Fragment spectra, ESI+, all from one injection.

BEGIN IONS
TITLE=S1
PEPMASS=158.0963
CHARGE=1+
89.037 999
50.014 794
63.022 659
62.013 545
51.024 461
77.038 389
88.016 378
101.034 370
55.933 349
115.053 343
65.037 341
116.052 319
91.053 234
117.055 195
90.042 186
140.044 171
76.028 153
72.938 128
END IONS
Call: Ranked ion formulas (unconfirmed): C11H12N+ (score 0.96, explains 52%). Top candidate: [M+H]+ of C11H11N. Under C11H12N+: fragments: 115.053 C9H7+, 91.053 C7H7+, 89.037 C7H5+, 77.038 C6H5+, 63.022 C5H3+, 51.024 C4H3+. tR 1.0 min.

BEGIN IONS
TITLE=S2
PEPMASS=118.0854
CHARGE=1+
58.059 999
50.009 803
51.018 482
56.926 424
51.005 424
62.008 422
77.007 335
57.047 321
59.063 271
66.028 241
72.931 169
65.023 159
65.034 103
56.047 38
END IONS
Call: Ion formula C5H12NO2+; adduct and structure open. This scan alone may not settle the call. Much of the strong signal is not assigned to this ion. tR 1.2 min.

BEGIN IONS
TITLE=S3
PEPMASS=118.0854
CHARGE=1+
58.065 999 C3H8N+
71.927 201
60.988 76
51.371 34
END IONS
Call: Ion formula C5H12NO2+; adduct and structure open. Likely class: Carboxylic acids and derivatives. Estimated probability 0.97. tR 0.7 min.

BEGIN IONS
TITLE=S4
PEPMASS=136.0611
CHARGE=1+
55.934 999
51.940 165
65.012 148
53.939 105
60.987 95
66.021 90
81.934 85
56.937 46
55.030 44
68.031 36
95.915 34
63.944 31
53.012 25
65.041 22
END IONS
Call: Tentative composition C5H6N5+. Much of the strong signal is not assigned to this ion. tR 0.4 min.

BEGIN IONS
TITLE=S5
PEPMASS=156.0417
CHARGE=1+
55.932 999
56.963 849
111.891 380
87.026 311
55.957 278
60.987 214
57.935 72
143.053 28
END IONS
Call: Tentative composition C5H11KNO2+. Another ion of the same compound would help confirm this. Much of the strong signal is not assigned to this ion. tR 0.1 min.

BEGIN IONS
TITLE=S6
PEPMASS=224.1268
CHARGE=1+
77.038 999 C6H5+
51.022 697 C4H3+
91.052 568 C7H7+
81.058 277
78.041 175
166.069 146
65.038 139 C5H5+
51.940 108
100.970 73
127.047 69
207.973 55
112.922 35
53.032 28
END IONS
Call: Ion formula C12H18NO3+; adduct and structure open. This scan alone may not settle the call. Estimated probability 0.97. tR 0.1 min.

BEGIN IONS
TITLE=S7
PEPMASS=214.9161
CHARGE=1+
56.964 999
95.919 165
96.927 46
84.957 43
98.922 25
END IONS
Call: Likely inorganic or metal-containing ion. Estimated probability 0.80. tR 0.3 min.

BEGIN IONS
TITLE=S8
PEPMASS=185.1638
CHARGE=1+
65.039 999 C5H5+
55.053 945 C4H7+
63.022 813 C5H3+
144.077 632
130.061 600
145.085 460
80.943 456
89.040 420
90.045 391
56.035 385
56.014 345 C2H2NO+
53.037 315 C4H5+
91.051 223
143.072 199
115.055 159
138.046 132
62.015 106
116.062 91
END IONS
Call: Tentative composition C10H21N2O+. This scan alone may not settle the call. Estimated probability 0.72. tR 1.2 min.

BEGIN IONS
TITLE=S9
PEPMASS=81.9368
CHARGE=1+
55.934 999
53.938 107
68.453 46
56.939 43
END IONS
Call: Likely inorganic or metal-containing ion. Estimated probability 0.80. tR 0.6 min.

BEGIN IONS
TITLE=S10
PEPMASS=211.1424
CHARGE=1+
70.065 999 C4H8N+
71.070 255
57.021 232
89.038 210 C7H5+
69.049 116
95.917 105
85.041 100 C3H5N2O+
169.073 100
97.037 97
67.056 87
57.055 61
51.021 50 C4H3+
79.029 50 C4H3N2+
77.039 43 C6H5+
END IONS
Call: Tentative composition C11H19N2O2+. Estimated probability 0.59. tR 1.2 min.
Structure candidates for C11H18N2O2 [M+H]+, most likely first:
  Cyclo(proline-leucine), CC(C)CC1NC(=O)C2CCCN2C1=O, p=0.13
  something else, p=0.87

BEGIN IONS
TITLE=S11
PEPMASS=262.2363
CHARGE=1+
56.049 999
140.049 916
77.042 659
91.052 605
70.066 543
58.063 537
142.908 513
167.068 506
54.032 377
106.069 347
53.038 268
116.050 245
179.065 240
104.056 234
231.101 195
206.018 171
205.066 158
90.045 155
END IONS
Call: Tentative composition C14H32NO3+. This scan alone may not settle the call. Much of the strong signal is not assigned to this ion. tR 1.5 min.

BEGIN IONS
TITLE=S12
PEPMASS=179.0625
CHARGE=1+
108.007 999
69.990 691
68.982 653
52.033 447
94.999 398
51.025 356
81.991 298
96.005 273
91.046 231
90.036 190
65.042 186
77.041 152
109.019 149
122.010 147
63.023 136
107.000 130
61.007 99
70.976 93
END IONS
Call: Ion formula C9H11N2S+; adduct and structure open. This scan alone may not settle the call. Much of the strong signal is not assigned to this ion. tR 1.3 min.

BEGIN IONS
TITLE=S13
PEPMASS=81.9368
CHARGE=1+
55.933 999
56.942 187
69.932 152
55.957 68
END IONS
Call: Likely inorganic or metal-containing ion. Estimated probability 0.80. tR 0.1 min.

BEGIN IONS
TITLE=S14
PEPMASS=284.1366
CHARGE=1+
77.038 999 C6H5+
130.063 658 C9H8N+
103.053 320 C8H7+
115.054 241 C9H7+
103.067 171
131.069 162
144.087 137
102.032 133 C7H4N+
107.044 132
89.041 127
72.995 123
55.055 121 C4H7+
51.022 114 C4H3+
53.038 114 C4H5+
65.036 105
104.049 86 C7H6N+
184.074 79 C12H10NO+
79.050 60
END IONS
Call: Likely cyclo(L-Trp-L-Pro), O=C1NC(Cc2c[nH]c3ccccc23)C(=O)N2CCCC12 or a close isomer (C16H17N3O2, [M+H]+). Estimated probability 0.75. tR 1.4 min.
Structure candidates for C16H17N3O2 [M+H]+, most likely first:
  cyclo(L-Trp-L-Pro), O=C1NC(Cc2c[nH]c3ccccc23)C(=O)N2CCCC12, p=0.75
  something else, p=0.25

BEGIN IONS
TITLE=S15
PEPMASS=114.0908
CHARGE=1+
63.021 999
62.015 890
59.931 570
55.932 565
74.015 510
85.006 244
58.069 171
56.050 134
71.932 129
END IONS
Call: C6H12NO+; most likely C6H11NO as [M+H]+. No structure assigned. Much of the strong signal is not assigned to this ion. tR 1.1 min.

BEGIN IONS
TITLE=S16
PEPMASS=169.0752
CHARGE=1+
89.039 999 C7H5+
63.022 618 C5H3+
65.038 407 C5H5+
115.052 368
114.044 287
88.030 201
62.014 196
64.024 178
113.040 172 C9H5+
140.049 155 C10H6N+
75.021 143
116.055 111
87.022 99
90.041 93
74.014 72
50.014 69
52.024 69
86.014 66
END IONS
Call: [M+H]+ of C11H8N2; best candidate, uncertain: Norharman, c1ccc2c(c1)[nH]c1cnccc12. Estimated probability 0.53. tR 1.1 min.
Structure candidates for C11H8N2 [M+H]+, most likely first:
  Norharman, c1ccc2c(c1)[nH]c1cnccc12, p=0.53
  C1=Cc2c[nH]c3cccc(c23)C=N1, p=0.04
  something else, p=0.43

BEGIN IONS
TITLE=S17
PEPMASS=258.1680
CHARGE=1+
58.065 999 C3H8N+
55.017 154 C3H3O+
81.068 136
78.982 83
END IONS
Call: Tentative composition C13H24NO4+. This scan alone may not settle the call. Estimated probability 0.77. tR 0.8 min.

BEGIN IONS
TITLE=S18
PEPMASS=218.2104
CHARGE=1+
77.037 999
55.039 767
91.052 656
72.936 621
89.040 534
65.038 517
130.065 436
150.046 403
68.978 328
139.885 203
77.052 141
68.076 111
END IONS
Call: Tentative composition C12H28NO2+. This scan alone may not settle the call. Much of the strong signal is not assigned to this ion. tR 1.5 min.

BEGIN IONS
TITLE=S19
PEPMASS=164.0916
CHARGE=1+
66.021 999
65.012 302 C3HN2+
67.028 252
53.014 194 C2HN2+
54.019 172
80.035 163
53.025 134
94.039 122 C4H4N3+
79.028 114 C4H3N2+
93.031 99
92.023 91 C4H2N3+
77.013 59 C4HN2+
60.985 55
55.030 53 C2H3N2+
68.040 48
83.057 45
120.039 41
81.030 37
END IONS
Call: Likely 6-dimethylaminopurine, CN(C)c1ncnc2nc[nH]c12 (C7H9N5, [M+H]+). Estimated probability 0.87. tR 0.6 min.
Structure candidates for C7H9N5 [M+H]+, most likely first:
  6-dimethylaminopurine, CN(C)c1ncnc2nc[nH]c12, p=0.87
  something else, p=0.13

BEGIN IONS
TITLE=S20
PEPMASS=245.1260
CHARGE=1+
70.065 999 C4H8N+
103.052 212
77.037 148 C6H5+
58.064 96 C3H8N+
71.058 73
92.024 67
79.055 59 C6H7+
55.934 53
60.987 53
118.067 46
68.045 41
65.039 40 C5H5+
105.066 39
200.807 37
131.070 36
140.044 34
111.020 26
71.069 26
END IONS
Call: Tentatively cyclo(L-Phe-D-Pro), O=C1NC(Cc2ccccc2)C(=O)N2CCCC12 or a related isomer (C14H16N2O2, [M+H]+). Estimated probability 0.67. tR 1.4 min.
Structure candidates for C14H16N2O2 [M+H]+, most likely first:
  cyclo(L-Phe-D-Pro), O=C1NC(Cc2ccccc2)C(=O)N2CCCC12, p=0.67
  something else, p=0.33

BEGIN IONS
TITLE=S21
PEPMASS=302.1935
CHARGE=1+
79.054 999 C6H7+
58.064 996 C3H8N+
81.070 981 C6H9+
84.081 954 C5H10N+
55.053 349 C4H7+
91.054 332 C7H7+
67.050 275
53.038 221 C4H5+
55.021 219
55.934 218
77.037 215 C6H5+
110.096 213 C7H12N+
59.069 213
56.048 211 C3H6N+
77.077 166
66.042 150
101.964 101
69.052 82
END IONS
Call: C15H28NO5+; most likely C15H27NO5 as [M+H]+. No structure assigned. Estimated probability 0.78. tR 0.8 min.
Structure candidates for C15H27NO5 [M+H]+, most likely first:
  CC1(C)CC(OC(=O)CCC(=O)O)CC(C)(C)N1CCO, p=0.11
  CC1(C)CC(O)CC(C)(C)N1CCOC(=O)CCC(=O)O, p=0.04
  something else, p=0.85

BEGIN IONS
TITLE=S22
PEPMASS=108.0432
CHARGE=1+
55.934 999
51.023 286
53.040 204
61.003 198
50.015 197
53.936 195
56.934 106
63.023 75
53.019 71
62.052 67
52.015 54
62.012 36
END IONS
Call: Ion formula C6H6NO+; adduct and structure open. This scan alone may not settle the call. Much of the strong signal is not assigned to this ion. tR 0.4 min.

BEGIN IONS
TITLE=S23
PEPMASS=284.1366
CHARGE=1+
77.038 999 C6H5+
133.048 923
91.055 776 C7H7+
67.042 502
103.057 473
118.061 455 C3H8N3O2+
80.046 450
120.083 403
68.050 389 C4H6N+
110.073 377
84.955 356
121.074 350 C7H9N2+
133.083 314
105.036 287
109.074 260 C6H9N2+
102.034 240 C7H4N+
107.061 237 C6H7N2+
106.033 235
END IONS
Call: C16H18N3O2+; most likely C16H17N3O2 as [M+H]+. No structure assigned. This scan alone may not settle the call. Estimated probability 0.74. tR 0.8 min.

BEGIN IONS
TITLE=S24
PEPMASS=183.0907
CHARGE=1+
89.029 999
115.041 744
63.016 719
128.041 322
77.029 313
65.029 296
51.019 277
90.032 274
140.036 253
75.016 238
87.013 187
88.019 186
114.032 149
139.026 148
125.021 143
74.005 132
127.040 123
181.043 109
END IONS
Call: Tentative composition C12H11N2+. This scan alone may not settle the call. Much of the strong signal is not assigned to this ion. tR 1.2 min.

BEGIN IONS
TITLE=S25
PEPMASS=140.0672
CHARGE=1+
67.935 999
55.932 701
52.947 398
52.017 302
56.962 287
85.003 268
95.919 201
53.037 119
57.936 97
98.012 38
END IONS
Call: Ion formula C5H11NNaO2+; adduct and structure open. Another ion of the same compound would help confirm this. Much of the strong signal is not assigned to this ion. tR 1.1 min.

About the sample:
Organism: Antarctic bacteria
MS platform: Agilent QTOF
Sample metadata: medium: ISP4
Title: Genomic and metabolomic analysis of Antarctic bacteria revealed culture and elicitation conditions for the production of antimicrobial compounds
Tags: Metabolome, Antarctic, Bacteria
